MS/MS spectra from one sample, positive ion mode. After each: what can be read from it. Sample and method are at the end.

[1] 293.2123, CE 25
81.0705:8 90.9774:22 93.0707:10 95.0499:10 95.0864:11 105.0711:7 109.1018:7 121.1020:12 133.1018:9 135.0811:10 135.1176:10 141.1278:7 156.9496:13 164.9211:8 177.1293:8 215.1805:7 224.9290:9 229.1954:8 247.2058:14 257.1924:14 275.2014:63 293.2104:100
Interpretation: Precursor loses 2 H2O to 257.1924. Fragments with one fitting formula: 135.1176 C10H15+, 121.1020 C9H13+, 95.0864 C7H11+. Retention time: 11.2 min.

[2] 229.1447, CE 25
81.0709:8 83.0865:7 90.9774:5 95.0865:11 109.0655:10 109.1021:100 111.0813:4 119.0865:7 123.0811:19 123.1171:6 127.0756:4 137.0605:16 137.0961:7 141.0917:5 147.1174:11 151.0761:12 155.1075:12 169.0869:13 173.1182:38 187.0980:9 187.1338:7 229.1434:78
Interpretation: Fragments with one fitting formula: 123.0811 C8H11O+, 109.1021 C8H13+, 95.0865 C7H11+. Candidate ion formulas, none certain: C12H21O4+ 0.82. Top candidate: [M+H]+ of C12H20O4. Retention time: 11.2 min.

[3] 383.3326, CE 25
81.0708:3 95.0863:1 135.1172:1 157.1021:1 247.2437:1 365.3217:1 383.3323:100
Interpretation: Main product ions: 247.2437 C18H31+, 157.1021 C12H13+, 81.0708 C6H9+. Ion C27H43O+, likely [M+H]+ of C27H42O; structure open. Class: Steroids and steroid derivatives. Retention time: 11.2 min.
Ranked candidates: 3,5-cholestadien-7-one, CC(C)CCCC(C)C1CCC2C3C(=O)C=C4C=CCCC4(C)C3CCC12C as [M+H]+, p=0.51; CC(C)CCCC(C)C1CCC2C3=CC=C4CC(=O)CCC4(C)C3CCC21C as [M+H]+, p=0.13; 7-Oxocholesterol, CC(C)CCCC(C)C1CCC2C3C(=O)C=C4CC(O)CCC4(C)C3CCC12C as [M+H-H2O]+, p=0.04; CC(C)CCCC(C)C1CCC2C3C(C=O)=C4C=CCCC4(C)C3CCC12C as [M+H]+, p=0.04; not listed, p=0.28

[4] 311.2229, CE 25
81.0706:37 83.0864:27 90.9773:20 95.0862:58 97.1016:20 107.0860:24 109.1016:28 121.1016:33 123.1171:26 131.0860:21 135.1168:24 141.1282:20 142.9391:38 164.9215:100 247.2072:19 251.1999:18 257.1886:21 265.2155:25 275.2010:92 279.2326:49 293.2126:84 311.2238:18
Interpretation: Precursor loses H2O to 293.2126. Assigned ions: 293.2126 C18H29O3+, 95.0862 C7H11+, 81.0706 C6H9+. Ion formula C18H31O4+; adduct and structure open. The spectrum may be mixed. Retention time: 11.2 min.

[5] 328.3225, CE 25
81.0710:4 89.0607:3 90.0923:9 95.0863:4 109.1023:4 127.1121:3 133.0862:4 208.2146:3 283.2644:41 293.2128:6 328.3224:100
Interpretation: Fragment formulas: 127.1121 C8H15O+, 109.1023 C8H13+, 95.0863 C7H11+, 90.0923 C4H12NO+, 81.0710 C6H9+. Ion formula C20H42NO2+; adduct and structure open. Retention time: 11.3 min.

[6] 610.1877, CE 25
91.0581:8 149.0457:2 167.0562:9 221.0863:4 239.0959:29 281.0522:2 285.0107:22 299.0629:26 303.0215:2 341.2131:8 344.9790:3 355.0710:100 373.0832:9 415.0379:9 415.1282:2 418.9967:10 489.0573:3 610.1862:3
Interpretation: Likely siloxane background ion. Retention time: 11.2 min.

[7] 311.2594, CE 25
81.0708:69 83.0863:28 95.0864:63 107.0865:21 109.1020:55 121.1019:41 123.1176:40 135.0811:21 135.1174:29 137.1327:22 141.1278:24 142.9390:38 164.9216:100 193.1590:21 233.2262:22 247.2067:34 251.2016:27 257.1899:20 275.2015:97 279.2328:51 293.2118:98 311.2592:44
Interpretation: Ion formula C19H35O3+; adduct and structure open. This scan alone may not settle the call. The spectrum may be mixed. Retention time: 11.2 min.

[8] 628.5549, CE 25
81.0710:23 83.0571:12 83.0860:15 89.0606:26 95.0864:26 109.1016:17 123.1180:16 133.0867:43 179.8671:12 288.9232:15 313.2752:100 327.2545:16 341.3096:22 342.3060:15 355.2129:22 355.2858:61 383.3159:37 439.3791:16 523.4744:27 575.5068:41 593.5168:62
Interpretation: Fragment formulas: 593.5168 C37H69O5+, 575.5068 C37H67O4+. Tentative composition C37H74NO6+. Retention time: 11.2 min.

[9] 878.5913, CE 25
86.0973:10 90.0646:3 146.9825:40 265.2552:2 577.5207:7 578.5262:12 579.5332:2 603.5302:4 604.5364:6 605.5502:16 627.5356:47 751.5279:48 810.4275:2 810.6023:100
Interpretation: Tentative composition C47H86NNaO10P+. This ion alone may not settle the call. Retention time: 11.3 min.

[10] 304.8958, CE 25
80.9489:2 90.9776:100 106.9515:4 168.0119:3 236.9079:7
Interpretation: Likely inorganic or metal-containing ion. This scan alone may not settle the call. Retention time: 11.2 min.

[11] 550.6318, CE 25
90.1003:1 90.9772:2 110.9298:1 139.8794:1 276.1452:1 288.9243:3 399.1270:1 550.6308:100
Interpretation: Likely inorganic or metal-containing ion. Retention time: 11.3 min.

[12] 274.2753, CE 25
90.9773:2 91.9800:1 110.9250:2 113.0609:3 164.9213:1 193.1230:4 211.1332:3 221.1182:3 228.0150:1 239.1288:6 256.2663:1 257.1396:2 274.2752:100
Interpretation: Precursor loses H2O to 256.2663. Tentative composition C16H36NO2+. Retention time: 11.2 min.

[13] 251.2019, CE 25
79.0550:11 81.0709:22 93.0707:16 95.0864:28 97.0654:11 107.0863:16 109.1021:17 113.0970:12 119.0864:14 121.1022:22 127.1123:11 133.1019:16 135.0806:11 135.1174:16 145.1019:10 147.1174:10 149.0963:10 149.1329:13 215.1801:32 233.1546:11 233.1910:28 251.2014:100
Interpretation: Peaks explained: 233.1910 C16H25O+, 95.0864 C7H11+. Ion formula C16H27O2+; adduct and structure open. Retention time: 11.3 min.

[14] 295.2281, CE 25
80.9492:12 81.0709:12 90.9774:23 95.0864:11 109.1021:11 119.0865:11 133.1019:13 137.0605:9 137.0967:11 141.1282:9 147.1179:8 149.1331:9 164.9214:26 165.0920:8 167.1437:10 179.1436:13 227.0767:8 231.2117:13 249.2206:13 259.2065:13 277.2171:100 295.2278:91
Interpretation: Precursor loses CH2O2 + H2O to 231.2117. Ion C18H31O3+, likely [M+H]+ of C18H30O3; structure open. Retention time: 11.2 min.

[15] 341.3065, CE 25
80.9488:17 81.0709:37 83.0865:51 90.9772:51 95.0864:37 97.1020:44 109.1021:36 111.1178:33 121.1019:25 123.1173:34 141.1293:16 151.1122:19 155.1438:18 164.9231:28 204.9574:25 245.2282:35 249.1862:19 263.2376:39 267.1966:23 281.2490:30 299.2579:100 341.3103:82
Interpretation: Fragments with one fitting formula: 97.1020 C7H13+, 83.0865 C6H11+, 81.0709 C6H9+. Retention time: 11.2 min.

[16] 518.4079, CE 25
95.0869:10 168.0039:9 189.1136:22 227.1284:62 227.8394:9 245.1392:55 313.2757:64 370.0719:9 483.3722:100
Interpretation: Precursor loses H2O + NH3 to 483.3722. Fragments: 483.3722 C28H51O6+, 313.2757 C19H37O3+. Tentative composition C28H56NO7+. Retention time: 11.2 min.

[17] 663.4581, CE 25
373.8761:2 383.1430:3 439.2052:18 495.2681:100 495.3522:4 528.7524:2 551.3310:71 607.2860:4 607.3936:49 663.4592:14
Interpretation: Tentatively Tris(2,4-di-tert-butylphenyl)phosphate, CC(C)(C)c1ccc(OP(=O)(Oc2ccc(C(C)(C)C)cc2C(C)(C)C)Oc2ccc(C(C)(C)C)cc2C(C)(C)C)c(C(C)(C)C)c1 (C42H63O4P, [M+H]+). Retention time: 11.2 min.

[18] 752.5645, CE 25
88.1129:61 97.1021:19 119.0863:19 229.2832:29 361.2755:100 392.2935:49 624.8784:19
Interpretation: Fragment formulas: 119.0863 C9H11+, 88.1129 C5H14N+. Tentative composition C43H79NO7P+. Retention time: 11.3 min.

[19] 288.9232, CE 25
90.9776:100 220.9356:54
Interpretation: Likely inorganic or metal-containing ion. Retention time: 11.2 min.

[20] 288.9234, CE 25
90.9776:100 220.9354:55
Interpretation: Likely inorganic or metal-containing ion. Retention time: 11.3 min.

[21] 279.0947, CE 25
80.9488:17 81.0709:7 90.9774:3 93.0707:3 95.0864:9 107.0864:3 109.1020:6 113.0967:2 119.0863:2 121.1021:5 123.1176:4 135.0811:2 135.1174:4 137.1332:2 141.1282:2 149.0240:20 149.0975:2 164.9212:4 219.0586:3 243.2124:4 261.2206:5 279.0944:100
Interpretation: Tentative composition C18H16OP+. This scan alone may not settle the call. The spectrum may be mixed. Retention time: 11.2 min.

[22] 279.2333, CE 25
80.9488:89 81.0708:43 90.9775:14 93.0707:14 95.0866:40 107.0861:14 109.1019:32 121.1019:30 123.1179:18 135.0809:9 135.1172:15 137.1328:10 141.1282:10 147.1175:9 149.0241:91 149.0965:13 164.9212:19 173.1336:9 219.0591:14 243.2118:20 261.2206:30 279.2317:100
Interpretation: Fragment formulas: 109.1019 C8H13+, 95.0866 C7H11+, 81.0708 C6H9+. Ion formula C18H31O2+; adduct and structure open. The spectrum may be mixed. Retention time: 11.2 min.

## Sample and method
Source: Mus musculus
Instrument: Thermo Q Exactive Plus Orbitrap
Sample: treatment: normal diet; genotype: wild type; method: positive mode, reversed phase C18; material: liver; time: 16 weeks
Title: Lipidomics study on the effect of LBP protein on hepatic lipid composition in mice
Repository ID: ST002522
